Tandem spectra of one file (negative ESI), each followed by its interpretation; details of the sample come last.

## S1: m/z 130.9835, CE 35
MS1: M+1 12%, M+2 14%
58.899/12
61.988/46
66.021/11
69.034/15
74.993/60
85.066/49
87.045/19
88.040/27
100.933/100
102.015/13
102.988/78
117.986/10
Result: Precursor loses CO to 102.988. Retention time: 31 s.

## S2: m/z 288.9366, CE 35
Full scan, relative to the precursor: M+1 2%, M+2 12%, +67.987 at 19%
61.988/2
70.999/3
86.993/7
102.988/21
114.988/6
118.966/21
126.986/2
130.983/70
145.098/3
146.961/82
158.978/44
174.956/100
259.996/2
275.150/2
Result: Likely inorganic or metal-containing ion. (p = 0.80). Retention time: 31 s.

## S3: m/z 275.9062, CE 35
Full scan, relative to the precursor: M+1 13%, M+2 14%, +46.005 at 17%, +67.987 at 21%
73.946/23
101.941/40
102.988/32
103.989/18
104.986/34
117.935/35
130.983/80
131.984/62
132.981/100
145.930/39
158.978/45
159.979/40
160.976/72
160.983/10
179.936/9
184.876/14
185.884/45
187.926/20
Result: Likely inorganic or metal-containing ion. (p = 0.80). Retention time: 31 s.

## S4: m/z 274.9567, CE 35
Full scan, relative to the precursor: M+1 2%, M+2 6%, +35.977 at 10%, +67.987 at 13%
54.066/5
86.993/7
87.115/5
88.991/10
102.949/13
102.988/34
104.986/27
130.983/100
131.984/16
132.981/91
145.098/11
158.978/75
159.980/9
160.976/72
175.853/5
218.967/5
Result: Likely inorganic or metal-containing ion. (p = 0.80). Retention time: 32 s.

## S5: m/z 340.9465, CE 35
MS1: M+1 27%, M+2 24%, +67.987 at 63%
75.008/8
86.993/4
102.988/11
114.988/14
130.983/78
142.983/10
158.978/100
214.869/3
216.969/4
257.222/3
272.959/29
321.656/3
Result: Likely inorganic or metal-containing ion. (p = 0.80). Retention time: 32 s.

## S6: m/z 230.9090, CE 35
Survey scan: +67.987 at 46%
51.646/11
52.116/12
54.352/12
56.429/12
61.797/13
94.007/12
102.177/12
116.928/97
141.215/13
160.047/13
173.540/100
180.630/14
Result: Likely inorganic or metal-containing ion. A better scan would help confirm this. (p = 0.78). Retention time: 32 s.

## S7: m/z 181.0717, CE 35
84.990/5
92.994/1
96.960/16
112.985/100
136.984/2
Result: Best ion formula, uncertain: C6H13O6-. A better scan would help confirm this. Much of the strong signal is not assigned to this ion. The spectrum may be mixed. Retention time: 32 s.

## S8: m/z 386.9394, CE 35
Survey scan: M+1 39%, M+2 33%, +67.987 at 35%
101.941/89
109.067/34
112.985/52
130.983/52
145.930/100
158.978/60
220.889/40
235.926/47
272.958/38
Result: Likely inorganic or metal-containing ion. (p = 0.80). Retention time: 32 s.

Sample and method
Species: Homo sapiens
Instrument: Thermo Fusion Tribrid Orbitrap
Preparation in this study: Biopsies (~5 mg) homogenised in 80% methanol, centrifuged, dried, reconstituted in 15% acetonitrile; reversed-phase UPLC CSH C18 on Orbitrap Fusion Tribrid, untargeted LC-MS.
Material: colon biopsy
Treatment: before FMT-AID
Clinical group: ulcerative colitis
This injection: factor: Pre-FMT; sample source: Biopsy
Project: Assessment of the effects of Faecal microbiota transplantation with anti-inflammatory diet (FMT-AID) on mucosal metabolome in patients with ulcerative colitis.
